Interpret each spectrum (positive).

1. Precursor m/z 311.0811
{92.0504(140) = C6H6N+ from *c1ccc(N)cc1 | 108.0454(292) = C6H6NO+ | 154.0616(96) = C6H8N3O2+ from *Nc1cc(OC)nc(OC)n1 | 155.0692(62) | 156.0115(368) = C6H6NO2S+ from *S(=O)(=O)c1ccc(N)cc1 | 156.0770(999) = C6H10N3O2+ from *Nc1cc(OC)nc(OC)n1 | 157.0798(52) | 173.0592(77) | 218.0231(87) = C6H8N3O4S+ from *S(=O)(=O)Nc1cc(OC)nc(OC)n1 | 245.1021(104) | 311.0810(219) = precursor}
What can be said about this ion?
Likely Sulfadimethoxine, COc1cc(NS(=O)(=O)c2ccc(N)cc2)nc(OC)n1 (C12H14N4O4S, [M+H]+). Class: Benzene and substituted derivatives. RT 259 s.
Chance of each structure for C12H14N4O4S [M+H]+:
Sulfadimethoxine, COc1cc(NS(=O)(=O)c2ccc(N)cc2)nc(OC)n1: 79%
sulphamoprine, COc1cc(OC)nc(NS(=O)(=O)c2ccc(N)cc2)n1: 9%
Sulfadoxine, COc1ncnc(NS(=O)(=O)c2ccc(N)cc2)c1OC: 5%
other: 7%

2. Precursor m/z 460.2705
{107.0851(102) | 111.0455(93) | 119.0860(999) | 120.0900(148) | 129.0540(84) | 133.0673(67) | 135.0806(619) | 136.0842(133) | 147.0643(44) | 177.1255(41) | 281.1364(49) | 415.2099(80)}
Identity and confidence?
Fragments with one fitting formula: 135.0806 C9H11O+, 119.0860 C9H11+, 107.0851 C8H11+. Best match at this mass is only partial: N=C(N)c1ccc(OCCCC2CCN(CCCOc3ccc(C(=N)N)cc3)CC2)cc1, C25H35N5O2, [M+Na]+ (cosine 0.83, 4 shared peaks). RT 376 s.

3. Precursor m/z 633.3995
{109.1011(74) = C8H13+ | 121.1016(116) = C9H13+ | 133.0991(75) | 135.1151(61) | 149.1323(117) = C11H17+ | 153.0873(43) | 161.1302(67) | 163.1477(85) = C12H19+ | 187.1461(43) | 189.1628(196) | 191.1796(999) = C14H23+ | 192.1830(184) | 201.1648(50) = C15H21+ | 203.1798(707) = C15H23+ | 204.1803(75) | 205.1954(229) = C15H25+ | 206.2002(88) | 217.1949(108) = C16H25+ | 221.1878(45) | 231.1752(46) = C16H23O+ | 235.1680(119) | 247.1707(78) | 249.1844(246) = C16H25O2+ | 250.1919(83) | 393.3535(91) = C29H45+ | 411.3597(67) | 439.3561(405) = C30H47O2+ | 440.3609(118)}
What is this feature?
Likely Calenduloside E, CC1(C)CCC2(C(=O)O)CCC3(C)C(=CCC4C5(C)CCC(OC6OC(C(=O)O)C(O)C(O)C6O)C(C)(C)C5CCC43C)C2C1 or a close isomer (C36H56O9, [M+H]+). Class: Prenol lipids. RT 331 s.
Chance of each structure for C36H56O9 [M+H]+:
Calenduloside E, CC1(C)CCC2(C(=O)O)CCC3(C)C(=CCC4C5(C)CCC(OC6OC(C(=O)O)C(O)C(O)C6O)C(C)(C)C5CCC43C)C2C1: 79%
CC1CCC2(C(=O)O)CCC3(C)C(=CCC4C5(C)CCC(OC(=O)C(O)C(O)C(O)C(O)C=O)C(C)(C)C5CCC43C)C2C1C: 4%
other: 17%

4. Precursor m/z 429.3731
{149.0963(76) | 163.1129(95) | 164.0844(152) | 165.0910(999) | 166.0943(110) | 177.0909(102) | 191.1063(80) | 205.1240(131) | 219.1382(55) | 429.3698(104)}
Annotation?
Formula candidates: C29H49O2+ (score 0.77, explains 44%). Under C29H49O2+: main product ions: 219.1382 C14H19O2+, 191.1063 C12H15O2+, 177.0909 C11H13O2+, 165.0910 C10H13O2+, 163.1129 C11H15O+, 149.0963 C10H13O+. RT 248 s.

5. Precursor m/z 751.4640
{109.1018(41) = C8H13+ | 121.1012(44) = C9H13+ | 133.0495(103) = C5H9O4+ | 135.1177(66) = C10H15+ | 145.0501(98) = C6H9O4+ | 149.1322(46) = C11H17+ | 163.1494(102) | 177.1643(49) = C13H21+ | 189.1645(116) = C14H21+ | 191.1793(880) = C14H23+ | 192.1826(137) | 203.1795(412) = C15H23+ | 204.1821(73) | 205.1953(256) = C15H25+ | 206.1981(48) | 217.1954(62) = C16H25+ | 221.1896(53) = C15H25O+ | 231.2099(64) | 235.1687(97) = C15H23O2+ | 247.1687(118) = C16H23O2+ | 249.1852(335) = C16H25O2+ | 250.1886(70) | 261.1854(62) = C17H25O2+ | 263.2010(41) = C17H27O2+ | 393.3517(130) = C29H45+ | 394.3541(44) | 411.3620(738) = C29H47O+ | 412.3662(263) | 413.3696(40) | 439.3571(999) = C30H47O2+ | 440.3604(331) | 441.3643(61) | 457.3666(75) = C30H49O3+}
What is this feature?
Likely formula C41H66O12 ([M+H]+, ion C41H67O12+). Class: Prenol lipids. RT 330 s.
Chance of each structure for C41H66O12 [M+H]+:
Saponin PE, CC1(C)CCC2(C(=O)O)CCC3(C)C(=CCC4C5(C)CCC(OC6OCC(O)C(O)C6OC6OC(CO)C(O)C(O)C6O)C(C)(C)C5CCC43C)C2C1: 15%
CC1(C)CCC2(C(=O)OC3OC(COC4OCC(O)C(O)C4O)C(O)C(O)C3O)CCC3(C)C(=CCC4C5(C)CCC(O)C(C)(C)C5CCC43C)C2C1: 4%
CC1(C)CCC2(C(=O)O)CCC3(C)C(=CCC4C5(C)CCC(OC6OC(COC7OC(CO)C(O)C7O)C(O)C(O)C6O)C(C)(C)C5CCC43C)C2C1: 3%
Oleanolic acid 3-[glucosyl-(1->4)-xyloside], CC1(C)CCC2(C(=O)O)CCC3(C)C(=CCC4C5(C)CCC(OC6OCC(OC7OC(CO)C(O)C(O)C7O)C(O)C6O)C(C)(C)C5CCC43C)C2C1: 3%
other: 75%

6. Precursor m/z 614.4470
{227.2003(999) = C14H27O2+ | 228.2047(180)}
What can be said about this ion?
[M+NH4]+ of C30H60O11; a weak lead is CCCCCCCCCCCC(=O)OCCOCCOCCOCCOCCOCCOCCOCCOCCO or something close to it. Class: Fatty Acyls. RT 450 s.
Chance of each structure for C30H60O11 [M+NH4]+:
CCCCCCCCCCCC(=O)OCCOCCOCCOCCOCCOCCOCCOCCOCCO: 60%
other: 40%

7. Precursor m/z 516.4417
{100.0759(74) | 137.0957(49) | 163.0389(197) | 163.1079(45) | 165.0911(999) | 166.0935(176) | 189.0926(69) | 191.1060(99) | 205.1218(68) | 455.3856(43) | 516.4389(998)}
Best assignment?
Formula candidates: C33H58NO3+ (score 0.72, explains 54%). If right, neutral C33H57NO3, [M+H]+. Under C33H58NO3+: main product ions: 205.1218 C13H17O2+, 191.1060 C12H15O2+, 165.0911 C10H13O2+, 163.0389 C9H7O3+, 137.0957 C9H13O+, 100.0759 C5H10NO+. RT 512 s.

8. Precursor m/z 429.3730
{137.0965(42) = C9H13O+ | 149.0966(71) = C10H13O+ | 163.0756(134) = C10H11O2+ | 163.1118(75) = C11H15O+ | 164.0824(113) = C10H12O2+• | 165.0909(999) = C10H13O2+ | 166.0953(87) | 167.0704(70) | 177.0921(77) = C11H13O2+ | 191.1060(65) = C12H15O2+ | 205.1228(132) = C13H17O2+ | 429.3754(75) = precursor}
Best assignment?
Likely formula C29H48O2 ([M+H]+, ion C29H49O2+). Class: Prenol lipids. RT 577 s.
Chance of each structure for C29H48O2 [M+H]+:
C=C(C)CCCC(C)CCCC(C)CCCC1(C)CCc2c(C)c(O)c(C)c(C)c2O1: 30%
C=C(C)C(CCC(C)CCCC(C)C)CCC1(C)CCc2c(C)c(O)c(C)c(C)c2O1: 3%
other: 67%

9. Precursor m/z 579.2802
{115.0388(70) = C5H7O3+ | 230.9943(62) = C6H8NaO6S+ | 249.0030(89) | 313.2725(132) | 353.2670(999) = C19H38NaO4+ | 354.2684(210) | 355.2663(50) = C21H39O2S+ | 395.2759(60) | 579.2820(149) = precursor}
Identity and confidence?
Probably SQMG 16:0, C25H48O11S, as [M+Na]+. RT 419 s.

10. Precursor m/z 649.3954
{107.0852(51) = C8H11+ | 119.0879(101) | 121.1000(74) | 131.0883(52) | 133.1020(134) = C10H13+ | 135.1170(60) = C10H15+ | 145.1036(69) | 147.1166(126) = C11H15+ | 149.1328(57) = C11H17+ | 159.1187(64) | 161.1344(84) | 163.0394(50) = C9H7O3+ | 163.1491(64) = C12H19+ | 175.1482(93) = C13H19+ | 177.1646(64) = C13H21+ | 187.1485(150) = C14H19+ | 189.1641(180) = C14H21+ | 191.1790(999) = C14H23+ | 192.1816(170) | 201.1636(443) = C15H21+ | 202.1668(85) | 203.1792(289) = C15H23+ | 204.1811(49) | 205.1925(47) | 215.1801(48) = C16H23+ | 217.1951(113) = C16H25+ | 219.1728(177) | 231.2101(49) = C17H27+ | 247.1700(85) = C16H23O2+ | 391.3381(72) | 409.3481(366) = C29H45O+ | 410.3475(119) | 437.3387(202) | 438.3458(73) | 455.3524(715) = C30H47O3+ | 456.3549(227)}
Which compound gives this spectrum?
Likely formula C36H56O10 ([M+H]+, ion C36H57O10+). RT 292 s.

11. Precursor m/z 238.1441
{95.0864(44) = C7H11+ | 108.0786(45) | 109.0660(125) | 136.1120(214) = C9H14N+ | 137.0979(48) | 148.0729(141) | 149.0800(44) | 150.1220(55) | 178.1229(999) = C11H16NO+ | 238.1439(180) = precursor}
Annotation?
Likely formula C13H19NO3 ([M+H]+, ion C13H20NO3+). RT 325 s.

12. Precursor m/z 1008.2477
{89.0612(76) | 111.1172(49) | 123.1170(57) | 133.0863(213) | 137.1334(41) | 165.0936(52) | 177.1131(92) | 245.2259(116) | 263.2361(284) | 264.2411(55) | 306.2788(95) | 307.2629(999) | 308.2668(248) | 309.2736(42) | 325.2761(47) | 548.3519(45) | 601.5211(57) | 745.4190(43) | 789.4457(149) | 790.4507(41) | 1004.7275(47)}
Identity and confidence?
Fragments with one fitting formula: 133.0863 C6H13O3+, 123.1170 C9H15+. Commonly read as 133.0863 (polyethylene glycol unit), though other structures fit. RT 568 s.

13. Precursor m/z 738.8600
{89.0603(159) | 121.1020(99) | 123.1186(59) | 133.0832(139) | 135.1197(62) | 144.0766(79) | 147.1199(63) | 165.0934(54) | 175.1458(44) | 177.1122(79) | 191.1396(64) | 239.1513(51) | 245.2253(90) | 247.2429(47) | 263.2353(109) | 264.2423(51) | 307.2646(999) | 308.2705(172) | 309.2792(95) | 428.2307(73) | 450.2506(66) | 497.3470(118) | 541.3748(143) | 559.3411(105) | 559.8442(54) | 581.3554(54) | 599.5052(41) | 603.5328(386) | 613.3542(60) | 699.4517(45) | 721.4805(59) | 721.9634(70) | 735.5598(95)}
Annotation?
Fragments with one fitting formula: 144.0766 C5H10N3O2+, 89.0603 C4H9O2+. Commonly read as 89.0603 (polyethylene glycol unit), though other structures fit. RT 563 s.

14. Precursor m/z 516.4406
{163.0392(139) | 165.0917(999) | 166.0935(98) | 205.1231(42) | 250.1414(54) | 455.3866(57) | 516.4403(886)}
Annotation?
Formula candidates: C33H58NO3+ (score 0.56, explains 69%). If right, neutral C33H57NO3, [M+H]+. Under C33H58NO3+: fragments: 205.1231 C13H17O2+, 165.0917 C10H13O2+, 163.0392 C9H7O3+. RT 514 s.

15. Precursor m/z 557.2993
{81.0696(52) = C6H9+ | 83.0889(48) | 85.1028(73) | 95.0866(88) = C7H11+ | 109.1015(66) = C8H13+ | 110.0353(41) | 123.1156(58) | 125.1344(44) | 127.0390(46) = C6H7O3+ | 191.0001(41) | 221.2251(58) | 239.2371(551) = C16H31O+ | 240.2415(134) | 257.2471(184) = C16H33O2+ | 258.2516(46) | 313.2736(999) = C19H37O3+ | 314.2771(164) | 331.2856(92) = C19H39O4+}
Best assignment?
A weak lead: SQMG 16:0, C25H48O11S, [M+H]+. This ion alone may not settle the call. RT 418 s.

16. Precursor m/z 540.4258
{102.0920(53) = C5H12NO+ | 123.1165(144) = C9H15+ | 195.0867(126) = C7H15O6+ | 283.2637(244) = C18H35O2+ | 284.2682(89) | 340.3212(999) = C21H42NO2+ | 341.3241(246) | 365.1077(78) | 366.3300(74) | 540.4252(256) = precursor}
What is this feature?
Likely formula C31H57NO6 ([M+H]+, ion C31H58NO6+). Class: Fatty Acyls. RT 473 s.
Chance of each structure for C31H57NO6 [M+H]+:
CCCCCCCCCCCCCCCC(=O)OCCN1C(C)(C)CC(OC(=O)CCC(=O)O)CC1(C)C (in silico): 23%
other: 77%

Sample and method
Source given for the study: food metagenome
Mass spectrometer: maXis
Sample metadata: method: dilution 1x; material: Yerba Mate Traditional
Title: GFOP - subsets - Qemistree
